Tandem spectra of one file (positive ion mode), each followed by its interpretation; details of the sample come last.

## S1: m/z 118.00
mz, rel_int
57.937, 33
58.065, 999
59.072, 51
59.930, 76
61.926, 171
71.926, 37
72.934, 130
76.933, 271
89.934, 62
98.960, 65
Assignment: Likely inorganic or metal-containing ion. A better scan would help confirm this. RT 16.6 min.

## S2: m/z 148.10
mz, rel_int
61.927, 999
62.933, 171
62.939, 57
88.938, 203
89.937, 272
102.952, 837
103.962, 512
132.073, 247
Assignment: Likely inorganic or metal-containing ion. RT 16.6 min.

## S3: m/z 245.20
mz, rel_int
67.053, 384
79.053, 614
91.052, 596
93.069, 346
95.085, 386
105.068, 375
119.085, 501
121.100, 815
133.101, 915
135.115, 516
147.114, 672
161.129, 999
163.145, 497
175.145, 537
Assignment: Likely inorganic or metal-containing ion. A better scan would help confirm this. RT 16.7 min.

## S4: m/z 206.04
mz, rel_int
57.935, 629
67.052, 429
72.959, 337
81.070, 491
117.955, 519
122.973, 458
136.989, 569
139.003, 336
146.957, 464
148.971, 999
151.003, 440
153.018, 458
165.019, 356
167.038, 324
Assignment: No annotation. RT 16.7 min.

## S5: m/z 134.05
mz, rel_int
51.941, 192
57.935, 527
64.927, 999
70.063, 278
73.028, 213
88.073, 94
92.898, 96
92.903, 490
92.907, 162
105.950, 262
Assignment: Likely inorganic or metal-containing ion. A better scan would help confirm this. RT 16.7 min.

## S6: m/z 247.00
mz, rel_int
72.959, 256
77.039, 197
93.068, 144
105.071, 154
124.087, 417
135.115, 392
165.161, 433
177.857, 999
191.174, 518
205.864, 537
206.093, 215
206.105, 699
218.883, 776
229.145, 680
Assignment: Likely inorganic or metal-containing ion. A better scan would help confirm this. RT 16.7 min.

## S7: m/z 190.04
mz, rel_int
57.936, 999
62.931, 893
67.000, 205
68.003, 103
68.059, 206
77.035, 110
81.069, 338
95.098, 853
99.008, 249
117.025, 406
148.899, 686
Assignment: Likely inorganic or metal-containing ion. A better scan would help confirm this. RT 16.8 min.

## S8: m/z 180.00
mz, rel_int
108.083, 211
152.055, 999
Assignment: Likely inorganic or metal-containing ion. A better scan would help confirm this. RT 16.8 min.

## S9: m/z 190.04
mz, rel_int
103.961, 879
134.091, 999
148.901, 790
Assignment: Likely inorganic or metal-containing ion. A better scan would help confirm this. RT 16.8 min.

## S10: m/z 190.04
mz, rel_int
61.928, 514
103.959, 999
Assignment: Likely inorganic or metal-containing ion. A better scan would help confirm this. RT 16.8 min.

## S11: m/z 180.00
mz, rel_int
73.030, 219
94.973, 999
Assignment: Likely inorganic or metal-containing ion. A better scan would help confirm this. RT 16.9 min.

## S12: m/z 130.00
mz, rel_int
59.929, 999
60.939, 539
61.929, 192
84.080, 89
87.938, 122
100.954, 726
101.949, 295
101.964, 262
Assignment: Likely inorganic or metal-containing ion. RT 16.9 min.

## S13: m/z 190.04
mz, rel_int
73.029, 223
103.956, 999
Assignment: Likely inorganic or metal-containing ion. A better scan would help confirm this. RT 17.0 min.

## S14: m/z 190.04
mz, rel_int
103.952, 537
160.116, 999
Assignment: Likely inorganic or metal-containing ion. A better scan would help confirm this. RT 17.0 min.

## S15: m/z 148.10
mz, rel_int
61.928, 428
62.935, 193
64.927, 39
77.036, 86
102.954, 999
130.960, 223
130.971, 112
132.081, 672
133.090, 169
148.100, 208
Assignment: Likely inorganic or metal-containing ion. A better scan would help confirm this. RT 17.0 min.

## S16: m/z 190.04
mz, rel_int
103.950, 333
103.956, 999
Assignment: Likely inorganic or metal-containing ion. A better scan would help confirm this. RT 17.1 min.

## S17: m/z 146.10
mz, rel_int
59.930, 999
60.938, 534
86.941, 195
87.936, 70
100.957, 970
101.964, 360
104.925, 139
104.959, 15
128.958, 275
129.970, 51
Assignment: Likely inorganic or metal-containing ion. RT 17.1 min.

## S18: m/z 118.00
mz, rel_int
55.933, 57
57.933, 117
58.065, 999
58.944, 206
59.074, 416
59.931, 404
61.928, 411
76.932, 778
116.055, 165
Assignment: Likely inorganic or metal-containing ion. A better scan would help confirm this. RT 17.2 min.

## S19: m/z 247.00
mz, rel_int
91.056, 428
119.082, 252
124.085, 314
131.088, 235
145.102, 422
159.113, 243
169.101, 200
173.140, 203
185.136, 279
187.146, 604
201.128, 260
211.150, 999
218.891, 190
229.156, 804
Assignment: Likely inorganic or metal-containing ion. A better scan would help confirm this. RT 17.2 min.

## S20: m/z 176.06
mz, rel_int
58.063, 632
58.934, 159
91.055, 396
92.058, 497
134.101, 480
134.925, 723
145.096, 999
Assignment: Likely inorganic or metal-containing ion. A better scan would help confirm this. RT 17.2 min.

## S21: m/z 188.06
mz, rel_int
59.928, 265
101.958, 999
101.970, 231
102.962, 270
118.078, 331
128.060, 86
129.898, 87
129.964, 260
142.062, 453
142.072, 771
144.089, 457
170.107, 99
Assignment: Likely inorganic or metal-containing ion. A better scan would help confirm this. RT 17.2 min.

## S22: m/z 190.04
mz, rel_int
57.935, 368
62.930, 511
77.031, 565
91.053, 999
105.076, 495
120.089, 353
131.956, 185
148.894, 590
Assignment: Likely inorganic or metal-containing ion. A better scan would help confirm this. RT 17.2 min.

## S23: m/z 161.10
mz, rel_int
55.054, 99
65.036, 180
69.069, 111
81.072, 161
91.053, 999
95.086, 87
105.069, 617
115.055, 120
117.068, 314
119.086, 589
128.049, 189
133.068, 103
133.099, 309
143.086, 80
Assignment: Small ions: 69.069 C5H9+, 55.054 C4H7+. RT 17.2 min.

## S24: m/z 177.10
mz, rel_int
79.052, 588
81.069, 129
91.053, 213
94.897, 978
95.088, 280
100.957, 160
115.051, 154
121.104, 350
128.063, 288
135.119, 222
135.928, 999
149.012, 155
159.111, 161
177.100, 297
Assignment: No annotation. RT 17.2 min.

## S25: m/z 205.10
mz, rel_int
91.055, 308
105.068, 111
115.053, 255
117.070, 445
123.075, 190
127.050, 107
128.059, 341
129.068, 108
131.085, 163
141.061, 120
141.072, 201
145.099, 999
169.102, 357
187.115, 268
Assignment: Small ions: 169.102 C13H13+, 117.070 C9H9+. RT 17.3 min.

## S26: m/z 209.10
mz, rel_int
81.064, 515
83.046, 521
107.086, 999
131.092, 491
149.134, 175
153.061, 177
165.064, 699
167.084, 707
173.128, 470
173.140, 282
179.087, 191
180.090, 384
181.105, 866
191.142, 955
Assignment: Likely inorganic or metal-containing ion. A better scan would help confirm this. RT 17.3 min.

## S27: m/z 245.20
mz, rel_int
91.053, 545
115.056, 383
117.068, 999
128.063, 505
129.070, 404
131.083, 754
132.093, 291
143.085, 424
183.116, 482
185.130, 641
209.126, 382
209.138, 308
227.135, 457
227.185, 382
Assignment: Likely inorganic or metal-containing ion. A better scan would help confirm this. RT 17.3 min.

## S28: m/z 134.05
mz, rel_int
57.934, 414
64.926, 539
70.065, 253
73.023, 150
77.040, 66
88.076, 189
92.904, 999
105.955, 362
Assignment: Likely inorganic or metal-containing ion. RT 17.3 min.

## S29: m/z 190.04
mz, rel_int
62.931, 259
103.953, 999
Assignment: Likely inorganic or metal-containing ion. A better scan would help confirm this. RT 17.4 min.

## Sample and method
Source: Mus musculus
Acquired on: ABI Sciex 5600 TripleTOF
Genotype: wild type
Material: serum
Treatment: untreated control
Sample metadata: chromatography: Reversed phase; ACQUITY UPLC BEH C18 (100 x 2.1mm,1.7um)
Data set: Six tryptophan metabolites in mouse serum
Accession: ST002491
